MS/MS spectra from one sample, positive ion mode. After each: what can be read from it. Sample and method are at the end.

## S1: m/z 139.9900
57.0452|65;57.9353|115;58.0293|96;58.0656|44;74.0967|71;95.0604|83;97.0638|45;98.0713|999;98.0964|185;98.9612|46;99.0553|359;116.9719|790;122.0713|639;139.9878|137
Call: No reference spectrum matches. No confident formula. Observed at 422 s.

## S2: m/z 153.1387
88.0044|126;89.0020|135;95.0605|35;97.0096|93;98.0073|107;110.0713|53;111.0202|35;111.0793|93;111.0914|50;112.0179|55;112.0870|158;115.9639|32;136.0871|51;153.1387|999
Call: Composition C9H17N2+; not identified further. This ion alone may not settle the call. Observed at 422 s.

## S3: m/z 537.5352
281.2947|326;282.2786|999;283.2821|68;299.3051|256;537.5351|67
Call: [M+H]+ of C34H68N2O2; a weak lead is N-[2-(hexadecanoylamino)ethyl]hexadecanamide, CCCCCCCCCCCCCCCC(=O)NCCNC(=O)CCCCCCCCCCCCCCC or something close to it. Likely class: Fatty Acyls. Observed at 424 s.
Peaks: 281.2947 = C18H37N2+; 282.2786 = C18H36NO+; 299.3051 = C18H39N2O+; 537.5351 = C34H69N2O2+ precursor
Possible structures for C34H68N2O2 [M+H]+ (probability): N-[2-(hexadecanoylamino)ethyl]hexadecanamide, CCCCCCCCCCCCCCCC(=O)NCCNC(=O)CCCCCCCCCCCCCCC (0.68); none of these (0.32)

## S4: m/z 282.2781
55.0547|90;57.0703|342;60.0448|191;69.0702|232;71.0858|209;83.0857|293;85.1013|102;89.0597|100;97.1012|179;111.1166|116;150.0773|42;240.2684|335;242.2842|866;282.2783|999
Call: Best ion formula, uncertain: C18H36NO+. Possibly formed in the source. Observed at 425 s.
Peaks: 55.0547 = C4H7+; 57.0703 = C4H9+; 60.0448 = C2H6NO+; 69.0702 = C5H9+; 71.0858 = C5H11+; 83.0857 = C6H11+ loss of C12H25NO; 85.1013 = C6H13+ loss of C12H23NO; 97.1012 = C7H13+ loss of C11H23NO; 111.1166 = C8H15+ loss of C10H21NO; 240.2684 = C16H34N+ loss of C2H2O; 282.2783 = C18H36NO+ precursor

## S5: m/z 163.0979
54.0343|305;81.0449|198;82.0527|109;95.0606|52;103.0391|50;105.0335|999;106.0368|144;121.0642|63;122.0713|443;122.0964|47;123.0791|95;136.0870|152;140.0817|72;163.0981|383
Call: Composition C8H11N4+; not identified further. Observed at 426 s.
Peaks: 54.0343 = C3H4N+ loss of C5H7N3; 81.0449 = C4H5N2+ loss of C4H6N2; 95.0606 = C5H7N2+ loss of C3H4N2; 122.0713 = C6H8N3+ loss of C2H3N; 136.0870 = C7H10N3+ loss of HCN; 163.0981 = C8H11N4+ precursor

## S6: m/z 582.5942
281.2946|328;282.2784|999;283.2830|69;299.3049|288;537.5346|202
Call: Likely N-[2-(hexadecanoylamino)ethyl]octadecanamide, CCCCCCCCCCCCCCCCCC(=O)NCCNC(=O)CCCCCCCCCCCCCCC or a close isomer (C36H72N2O2, [M+NH4]+). Observed at 427 s.
Peaks: 281.2946 = C18H37N2+; 282.2784 = C18H36NO+; 299.3049 = C18H39N2O+; 537.5346 = C34H69N2O2+ loss of C2H7N
Possible structures for C36H72N2O2 [M+NH4]+ (probability): N-[2-(hexadecanoylamino)ethyl]octadecanamide, CCCCCCCCCCCCCCCCCC(=O)NCCNC(=O)CCCCCCCCCCCCCCC (0.71); none of these (0.29)

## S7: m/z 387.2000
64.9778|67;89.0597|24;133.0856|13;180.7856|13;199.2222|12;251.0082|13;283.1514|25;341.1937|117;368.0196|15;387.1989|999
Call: Best ion formula, uncertain: C17H32NaO8+. This ion alone may not settle the call. Observed at 427 s.
Peaks: 89.0597 = C4H9O2+; 133.0856 = C6H13O3+; 283.1514 = C13H24NaO5+ loss of C4H8O3; 341.1937 = C16H30NaO6+ loss of CH2O2; 387.1989 = C17H32NaO8+ precursor

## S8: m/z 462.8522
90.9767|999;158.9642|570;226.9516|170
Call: Likely salt cluster ion: C4H8O10Cl2Na6K+. Observed at 428 s.

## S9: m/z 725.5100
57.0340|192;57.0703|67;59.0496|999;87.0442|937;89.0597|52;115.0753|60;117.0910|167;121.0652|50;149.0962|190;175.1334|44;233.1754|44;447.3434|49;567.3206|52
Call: Best ion formula, uncertain: C39H75NaO8P+. This ion alone may not settle the call. Observed at 428 s.
Peaks: 57.0340 = C3H5O+; 57.0703 = C4H9+; 59.0496 = C3H7O+; 87.0442 = C4H7O2+; 115.0753 = C6H11O2+; 117.0910 = C6H13O2+; 121.0652 = C8H9O+; 149.0962 = C10H13O+; 175.1334 = C9H19O3+; 233.1754 = C12H25O4+; 447.3434 = C26H48NaO4+

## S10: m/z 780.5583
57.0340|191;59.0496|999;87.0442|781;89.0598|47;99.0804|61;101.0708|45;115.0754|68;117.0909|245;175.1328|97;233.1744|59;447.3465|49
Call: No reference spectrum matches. No confident formula. By mass alone: 87.0442 C4H7O2+, 59.0496 C3H7O+, 57.0340 C3H5O+. Observed at 430 s.

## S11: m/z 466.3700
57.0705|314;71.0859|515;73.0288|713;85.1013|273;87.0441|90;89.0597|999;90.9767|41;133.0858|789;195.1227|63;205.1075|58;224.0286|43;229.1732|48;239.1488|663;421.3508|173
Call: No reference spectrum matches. No confident formula. Mass differences fit CH3NO to 421.3508. By mass alone: 89.0597 C4H9O2+, 87.0441 C4H7O2+, 85.1013 C6H13+, 73.0288 C3H5O2+, 71.0859 C5H11+, 57.0705 C4H9+. Possible markers: 89.0597 (polyethylene glycol unit). Observed at 431 s.

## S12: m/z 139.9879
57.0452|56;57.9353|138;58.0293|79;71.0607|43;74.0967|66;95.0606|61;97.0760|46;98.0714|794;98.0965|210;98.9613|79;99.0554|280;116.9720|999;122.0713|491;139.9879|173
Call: Likely inorganic or metal-containing ion. This scan alone may not settle the call. Observed at 433 s.

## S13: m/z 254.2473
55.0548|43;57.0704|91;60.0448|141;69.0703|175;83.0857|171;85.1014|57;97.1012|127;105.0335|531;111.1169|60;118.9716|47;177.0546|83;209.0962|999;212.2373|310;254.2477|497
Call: Composition C16H32NO+; not identified further. This scan alone may not settle the call. Observed at 433 s.

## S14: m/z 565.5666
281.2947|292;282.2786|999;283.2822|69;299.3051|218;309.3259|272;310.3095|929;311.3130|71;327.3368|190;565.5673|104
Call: Likely N-[2-(hexadecanoylamino)ethyl]octadecanamide, CCCCCCCCCCCCCCCCCC(=O)NCCNC(=O)CCCCCCCCCCCCCCC or a close isomer (C36H72N2O2, [M+H]+). Likely class: Fatty Acyls. Observed at 435 s.
Peaks: 281.2947 = C18H37N2+; 282.2786 = C18H36NO+; 299.3051 = C18H39N2O+; 309.3259 = C20H41N2+; 310.3095 = C20H40NO+; 327.3368 = C20H43N2O+; 565.5673 = C36H73N2O2+ precursor
Possible structures for C36H72N2O2 [M+H]+ (probability): N-[2-(hexadecanoylamino)ethyl]octadecanamide, CCCCCCCCCCCCCCCCCC(=O)NCCNC(=O)CCCCCCCCCCCCCCC (0.73); none of these (0.27)

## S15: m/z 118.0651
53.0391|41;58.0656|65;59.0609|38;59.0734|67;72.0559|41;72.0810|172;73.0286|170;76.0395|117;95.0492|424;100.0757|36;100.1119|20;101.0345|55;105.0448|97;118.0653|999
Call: Composition C8H8N+; not identified further. Observed at 436 s.

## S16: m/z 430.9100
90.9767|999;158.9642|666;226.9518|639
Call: Likely inorganic or metal-containing ion. Observed at 436 s.

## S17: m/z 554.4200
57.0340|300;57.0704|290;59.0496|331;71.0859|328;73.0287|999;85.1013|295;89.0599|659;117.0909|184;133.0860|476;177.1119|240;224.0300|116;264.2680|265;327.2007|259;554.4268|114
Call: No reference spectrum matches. No confident formula. By mass alone: 89.0599 C4H9O2+, 85.1013 C6H13+, 73.0287 C3H5O2+, 71.0859 C5H11+, 59.0496 C3H7O+, 57.0704 C4H9+, 57.0340 C3H5O+. Possible markers: 89.0599 (polyethylene glycol unit). Observed at 439 s.

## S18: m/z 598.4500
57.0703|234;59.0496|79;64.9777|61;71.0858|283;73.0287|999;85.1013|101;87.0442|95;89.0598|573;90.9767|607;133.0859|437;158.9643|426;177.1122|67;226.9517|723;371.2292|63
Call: C30H64NO10+; most likely C30H60O10 as [M+NH4]+. No structure assigned. This scan alone may not settle the call. Observed at 440 s.
Peaks: 57.0703 = C4H9+; 59.0496 = C3H7O+; 71.0858 = C5H11+; 73.0287 = C3H5O2+; 85.1013 = C6H13+; 87.0442 = C4H7O2+; 89.0598 = C4H9O2+; 133.0859 = C6H13O3+; 177.1122 = C8H17O4+; 371.2292 = C16H35O9+
Possible structures for C30H60O10 [M+NH4]+ (probability): CCCCCCCCCCCCCOCCOCCOCCOCCOCCOCCOCCOCCOC=O (in silico) (0.15); CCCCCCCCCCCCCOCCOCCOCCOCCOCCOCCOCCOCCC(=O)O (0.03); none of these (0.82)

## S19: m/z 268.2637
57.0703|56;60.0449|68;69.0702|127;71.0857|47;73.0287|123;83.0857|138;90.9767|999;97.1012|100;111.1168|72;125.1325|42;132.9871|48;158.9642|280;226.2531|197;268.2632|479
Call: Best ion formula, uncertain: C17H34NO+. Some main peaks are unassigned, so the spectrum may be mixed. Observed at 441 s.

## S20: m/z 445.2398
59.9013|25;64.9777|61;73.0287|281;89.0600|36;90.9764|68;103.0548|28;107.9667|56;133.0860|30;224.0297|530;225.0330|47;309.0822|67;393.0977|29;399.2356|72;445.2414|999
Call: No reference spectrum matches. Formula candidates: C26H37O4S+ (score 0.70, explains 67%); C20H38NaO9+ (score 0.14, explains 61%). The first would be C26H36O4S as [M+H]+. Under C26H37O4S+: peaks explained: 399.2356 C25H35O2S+, 103.0548 C8H7+, 73.0287 C3H5O2+. Mass differences fit CH2O2 to 399.2356. Observed at 441 s.

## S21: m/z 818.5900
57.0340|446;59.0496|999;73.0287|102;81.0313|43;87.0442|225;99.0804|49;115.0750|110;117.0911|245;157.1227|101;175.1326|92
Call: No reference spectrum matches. No confident formula. By mass alone: 157.1227 C9H17O2+, 87.0442 C4H7O2+, 73.0287 C3H5O2+, 59.0496 C3H7O+, 57.0340 C3H5O+. Observed at 441 s.

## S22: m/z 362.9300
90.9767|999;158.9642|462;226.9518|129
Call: Likely salt cluster ion: C2H9O10SNa6+. Observed at 442 s.

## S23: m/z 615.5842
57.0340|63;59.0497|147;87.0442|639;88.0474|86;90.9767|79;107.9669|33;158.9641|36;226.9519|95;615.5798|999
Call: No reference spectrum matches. Formula candidates: C40H75N2O2+ (score 0.16, explains 41%); C38H80O3P+ (score 0.12, explains 41%). By mass alone: 87.0442 C4H7O2+, 59.0497 C3H7O+, 57.0340 C3H5O+. Observed at 443 s.

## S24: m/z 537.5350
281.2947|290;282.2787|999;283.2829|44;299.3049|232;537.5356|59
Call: [M+H]+ of C34H68N2O2; a weak lead is N-[2-(hexadecanoylamino)ethyl]hexadecanamide, CCCCCCCCCCCCCCCC(=O)NCCNC(=O)CCCCCCCCCCCCCCC or something close to it. Likely class: Fatty Acyls. Observed at 446 s.
Peaks: 281.2947 = C18H37N2+; 282.2787 = C18H36NO+; 299.3049 = C18H39N2O+; 537.5356 = C34H69N2O2+ precursor
Possible structures for C34H68N2O2 [M+H]+ (probability): N-[2-(hexadecanoylamino)ethyl]hexadecanamide, CCCCCCCCCCCCCCCC(=O)NCCNC(=O)CCCCCCCCCCCCCCC (0.68); none of these (0.32)

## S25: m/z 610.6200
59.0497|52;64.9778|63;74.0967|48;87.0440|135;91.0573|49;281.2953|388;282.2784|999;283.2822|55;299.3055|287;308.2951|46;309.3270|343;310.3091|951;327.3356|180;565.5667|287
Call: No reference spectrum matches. No confident formula. By mass alone: 87.0440 C4H7O2+, 59.0497 C3H7O+. Observed at 446 s.

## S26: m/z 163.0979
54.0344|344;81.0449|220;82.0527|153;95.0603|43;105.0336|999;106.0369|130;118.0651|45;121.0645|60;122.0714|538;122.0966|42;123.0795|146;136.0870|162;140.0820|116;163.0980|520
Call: Composition C8H11N4+; not identified further. Observed at 449 s.
Peaks: 54.0344 = C3H4N+ loss of C5H7N3; 81.0449 = C4H5N2+ loss of C4H6N2; 95.0603 = C5H7N2+ loss of C3H4N2; 122.0714 = C6H8N3+ loss of C2H3N; 123.0795 = C6H9N3+•; 136.0870 = C7H10N3+ loss of HCN; 163.0980 = C8H11N4+ precursor

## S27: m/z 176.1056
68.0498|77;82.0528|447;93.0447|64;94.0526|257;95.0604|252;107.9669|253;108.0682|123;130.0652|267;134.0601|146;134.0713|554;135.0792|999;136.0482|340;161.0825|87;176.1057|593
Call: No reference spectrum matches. No confident formula. By mass alone: 130.0652 C9H8N+, 68.0498 C4H6N+. Possible markers: 130.0652 (indole methylene). Observed at 449 s.

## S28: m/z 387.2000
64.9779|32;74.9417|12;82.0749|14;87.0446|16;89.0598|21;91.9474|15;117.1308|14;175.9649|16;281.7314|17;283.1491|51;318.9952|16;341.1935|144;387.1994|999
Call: Best ion formula, uncertain: C17H32NaO8+. This ion alone may not settle the call. Observed at 450 s.
Peaks: 87.0446 = C4H7O2+; 89.0598 = C4H9O2+; 341.1935 = C16H30NaO6+ loss of CH2O2; 387.1994 = C17H32NaO8+ precursor

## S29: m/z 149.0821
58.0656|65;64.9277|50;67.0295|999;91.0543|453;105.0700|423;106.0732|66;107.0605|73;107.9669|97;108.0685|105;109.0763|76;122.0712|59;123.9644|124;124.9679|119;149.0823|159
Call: Composition C7H9N4+; not identified further. Observed at 451 s.

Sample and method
Organism: Homo sapiens
Mass spectrometer: Q Exactive
Material: urine
Method: C18 positive ESI, Q Exactive
Clinical group: healthy
Extract: methanol
Project: Amerindians UrbanizationGradient
MassIVE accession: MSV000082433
